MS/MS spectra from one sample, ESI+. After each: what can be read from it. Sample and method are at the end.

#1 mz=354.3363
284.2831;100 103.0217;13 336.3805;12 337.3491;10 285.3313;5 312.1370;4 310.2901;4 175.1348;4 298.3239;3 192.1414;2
Best ion formula, uncertain: C22H44NO2+. Some main peaks are unassigned, so the spectrum may be mixed. Retention time: 39.4 min.

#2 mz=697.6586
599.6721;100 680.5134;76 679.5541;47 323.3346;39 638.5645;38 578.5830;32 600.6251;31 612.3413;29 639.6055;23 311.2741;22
Composition C44H86N2NaO2+; not identified further. Another ion of the same compound would help confirm this. Some main peaks are unassigned, so the spectrum may be mixed. Retention time: 37.3 min.

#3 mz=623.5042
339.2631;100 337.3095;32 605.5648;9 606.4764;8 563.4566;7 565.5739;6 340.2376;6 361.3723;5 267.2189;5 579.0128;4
Best ion formula, uncertain: C41H67O4+. A better scan would help confirm this. Some main peaks are unassigned, so the spectrum may be mixed. Retention time: 39.7 min.

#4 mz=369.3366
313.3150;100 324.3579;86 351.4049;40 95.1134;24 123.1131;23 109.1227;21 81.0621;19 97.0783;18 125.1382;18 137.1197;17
Composition C23H45O3+; not identified further. A better scan would help confirm this. Some main peaks are unassigned, so the spectrum may be mixed. Retention time: 38.2 min.

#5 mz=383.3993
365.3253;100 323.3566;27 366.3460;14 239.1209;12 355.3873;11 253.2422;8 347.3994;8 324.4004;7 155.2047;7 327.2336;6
Composition C24H51N2O+; not identified further. A better scan would help confirm this. Some main peaks are unassigned, so the spectrum may be mixed. Retention time: 37.2 min.

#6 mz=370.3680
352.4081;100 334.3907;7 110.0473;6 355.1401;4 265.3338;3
Best ion formula, uncertain: C23H48NO2+. Some main peaks are unassigned, so the spectrum may be mixed. Retention time: 35.5 min.

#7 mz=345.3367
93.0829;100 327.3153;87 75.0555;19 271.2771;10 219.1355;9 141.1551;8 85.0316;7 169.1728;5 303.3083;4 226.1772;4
Best ion formula, uncertain: C21H45O3+. A better scan would help confirm this. Some main peaks are unassigned, so the spectrum may be mixed. Retention time: 35.5 min.

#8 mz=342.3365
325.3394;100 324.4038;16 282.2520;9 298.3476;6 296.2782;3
Best ion formula, uncertain: C21H44NO2+. A better scan would help confirm this. Some main peaks are unassigned, so the spectrum may be mixed. Retention time: 39.5 min.

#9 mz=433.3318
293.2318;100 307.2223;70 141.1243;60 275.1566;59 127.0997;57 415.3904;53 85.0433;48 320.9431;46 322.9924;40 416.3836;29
Best ion formula, uncertain: C27H45O4+. A better scan would help confirm this. Some main peaks are unassigned, so the spectrum may be mixed. Retention time: 39.6 min.

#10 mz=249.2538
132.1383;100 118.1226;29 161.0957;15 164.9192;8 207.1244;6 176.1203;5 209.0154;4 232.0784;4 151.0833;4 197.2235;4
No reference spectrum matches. No formula scored well. Small ions: 132.1383 C7H18NO+, 118.1226 C6H16NO+. Retention time: 37.2 min.

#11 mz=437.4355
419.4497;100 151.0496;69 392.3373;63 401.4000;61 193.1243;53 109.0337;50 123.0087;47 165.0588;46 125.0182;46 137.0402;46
Composition C29H57O2+; not identified further. A better scan would help confirm this. Some main peaks are unassigned, so the spectrum may be mixed. Retention time: 38.1 min.

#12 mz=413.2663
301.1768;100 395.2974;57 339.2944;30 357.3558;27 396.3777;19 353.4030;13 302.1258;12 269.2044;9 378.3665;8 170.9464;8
Best ion formula, uncertain: C24H38NaO4+. Retention time: 35.6 min.

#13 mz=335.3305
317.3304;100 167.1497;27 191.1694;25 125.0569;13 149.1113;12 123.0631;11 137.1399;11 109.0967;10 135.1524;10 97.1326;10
Composition C23H43O+; not identified further. A better scan would help confirm this. Some main peaks are unassigned, so the spectrum may be mixed. Retention time: 35.8 min.

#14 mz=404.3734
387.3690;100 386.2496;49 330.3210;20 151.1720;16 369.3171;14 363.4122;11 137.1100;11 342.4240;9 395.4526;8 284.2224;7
Best ion formula, uncertain: C23H50NO4+. Some main peaks are unassigned, so the spectrum may be mixed. Retention time: 38.4 min.

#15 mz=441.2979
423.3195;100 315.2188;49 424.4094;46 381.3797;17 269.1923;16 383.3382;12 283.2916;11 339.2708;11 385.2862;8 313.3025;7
Composition C26H42NaO4+; not identified further. Another ion of the same compound would help confirm this. Retention time: 36.9 min.

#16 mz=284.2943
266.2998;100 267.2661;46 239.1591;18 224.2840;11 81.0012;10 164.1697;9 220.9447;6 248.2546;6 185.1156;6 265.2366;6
Best ion formula, uncertain: C18H38NO+. Some main peaks are unassigned, so the spectrum may be mixed. Retention time: 38.3 min.

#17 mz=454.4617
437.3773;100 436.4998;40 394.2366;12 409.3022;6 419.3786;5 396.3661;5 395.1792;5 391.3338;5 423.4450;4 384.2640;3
Best ion formula, uncertain: C29H60NO2+. A better scan would help confirm this. Some main peaks are unassigned, so the spectrum may be mixed. Retention time: 37.6 min.

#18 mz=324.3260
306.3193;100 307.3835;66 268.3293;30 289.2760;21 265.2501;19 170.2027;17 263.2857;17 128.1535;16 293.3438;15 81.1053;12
Best ion formula, uncertain: C21H42NO+. A better scan would help confirm this. Retention time: 35.6 min.

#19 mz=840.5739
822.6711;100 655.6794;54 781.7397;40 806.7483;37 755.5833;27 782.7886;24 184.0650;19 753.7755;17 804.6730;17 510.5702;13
Best ion formula, uncertain: C46H83NO10P+. A better scan would help confirm this. Some main peaks are unassigned, so the spectrum may be mixed. Retention time: 39.5 min.

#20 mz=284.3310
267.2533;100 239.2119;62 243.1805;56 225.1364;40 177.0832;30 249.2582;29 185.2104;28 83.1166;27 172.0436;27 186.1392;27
Best ion formula, uncertain: C19H42N+. Retention time: 39.3 min.

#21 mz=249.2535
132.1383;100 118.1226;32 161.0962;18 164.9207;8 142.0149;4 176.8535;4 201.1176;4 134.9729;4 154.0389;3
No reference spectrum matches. No formula scored well. Small ions: 132.1383 C7H18NO+, 118.1226 C6H16NO+. Retention time: 38.3 min.

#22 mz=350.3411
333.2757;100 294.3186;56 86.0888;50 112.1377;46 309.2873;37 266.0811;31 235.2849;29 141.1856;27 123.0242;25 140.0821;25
Best ion formula, uncertain: C23H44NO+. A better scan would help confirm this. Some main peaks are unassigned, so the spectrum may be mixed. Retention time: 38.4 min.

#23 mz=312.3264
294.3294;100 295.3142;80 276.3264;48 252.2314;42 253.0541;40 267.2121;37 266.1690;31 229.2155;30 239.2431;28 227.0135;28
Best ion formula, uncertain: C20H42NO+. A better scan would help confirm this. Some main peaks are unassigned, so the spectrum may be mixed. Retention time: 37.8 min.

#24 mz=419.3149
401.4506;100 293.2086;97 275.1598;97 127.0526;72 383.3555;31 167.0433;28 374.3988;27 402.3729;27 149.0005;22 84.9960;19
Best ion formula, uncertain: C26H43O4+. Some main peaks are unassigned, so the spectrum may be mixed. Retention time: 36.0 min.

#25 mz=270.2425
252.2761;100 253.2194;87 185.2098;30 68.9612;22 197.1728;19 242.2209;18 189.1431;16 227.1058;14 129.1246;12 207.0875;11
Best ion formula, uncertain: C16H32NO2+. Some main peaks are unassigned, so the spectrum may be mixed. Retention time: 37.4 min.

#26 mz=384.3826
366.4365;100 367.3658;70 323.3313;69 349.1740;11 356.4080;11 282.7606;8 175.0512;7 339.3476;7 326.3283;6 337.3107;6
Best ion formula, uncertain: C24H50NO2+. Some main peaks are unassigned, so the spectrum may be mixed. Retention time: 39.1 min.

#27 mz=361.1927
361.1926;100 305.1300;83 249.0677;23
Best ion formula, uncertain: C21H30O3P+. Likely class: Benzene and substituted derivatives. (p = 0.63). Retention time: 36.3 min.
Annotated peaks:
- 249.0677 C13H14O3P+
- 305.1300 C17H22O3P+
- 361.1926 precursor
Ranked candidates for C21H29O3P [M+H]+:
- CC(C)(C)c1ccc(OP(C)(=O)Oc2ccc(C(C)(C)C)cc2)cc1: 0.12
- CC(C)(C)c1ccccc1OP(C)(=O)Oc1ccccc1C(C)(C)C (in silico): 0.03
- something else: 0.85

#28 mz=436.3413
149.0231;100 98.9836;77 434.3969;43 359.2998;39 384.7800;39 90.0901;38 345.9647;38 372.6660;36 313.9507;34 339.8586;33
Best ion formula, uncertain: C26H46NO4+. Retention time: 39.4 min.

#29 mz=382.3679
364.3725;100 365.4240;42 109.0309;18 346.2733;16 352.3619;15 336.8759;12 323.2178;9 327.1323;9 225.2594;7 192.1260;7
Best ion formula, uncertain: C24H48NO2+. Some main peaks are unassigned, so the spectrum may be mixed. Retention time: 36.0 min.

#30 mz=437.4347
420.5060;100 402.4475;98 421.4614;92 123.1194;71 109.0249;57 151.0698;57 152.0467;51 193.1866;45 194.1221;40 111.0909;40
Best ion formula, uncertain: C29H57O2+. A better scan would help confirm this. Some main peaks are unassigned, so the spectrum may be mixed. Retention time: 37.6 min.

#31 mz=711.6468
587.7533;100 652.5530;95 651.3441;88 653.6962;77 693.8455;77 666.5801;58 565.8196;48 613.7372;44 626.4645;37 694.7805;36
Best ion formula, uncertain: C42H88NaO6+. Another ion of the same compound would help confirm this. Some main peaks are unassigned, so the spectrum may be mixed. Retention time: 35.8 min.

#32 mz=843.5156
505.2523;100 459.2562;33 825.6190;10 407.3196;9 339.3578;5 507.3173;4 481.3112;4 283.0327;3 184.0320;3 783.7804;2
Best ion formula, uncertain: C46H77NaO10P+. Retention time: 39.5 min.
Annotated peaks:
- 505.2523 C22H43NaO9P+

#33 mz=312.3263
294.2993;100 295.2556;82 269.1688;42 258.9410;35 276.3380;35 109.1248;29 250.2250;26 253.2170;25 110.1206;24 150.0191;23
Composition C20H42NO+; not identified further. A better scan would help confirm this. Some main peaks are unassigned, so the spectrum may be mixed. Retention time: 39.8 min.

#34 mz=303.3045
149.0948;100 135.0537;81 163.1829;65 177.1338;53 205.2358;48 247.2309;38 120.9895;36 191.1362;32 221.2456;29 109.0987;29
Composition C22H39+; not identified further. A better scan would help confirm this. Some main peaks are unassigned, so the spectrum may be mixed. Retention time: 37.3 min.

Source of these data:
Organism or sample type: Homo sapiens
Instrument: LTQ Orbitrap Velos
Sample metadata: material: primary lung fibroblasts; time: 36 h; treatment: mock infection (no virus); method: lipidomics LC-MS/MS, positive mode, HSS T3, LTQ Orbitrap Velos
Data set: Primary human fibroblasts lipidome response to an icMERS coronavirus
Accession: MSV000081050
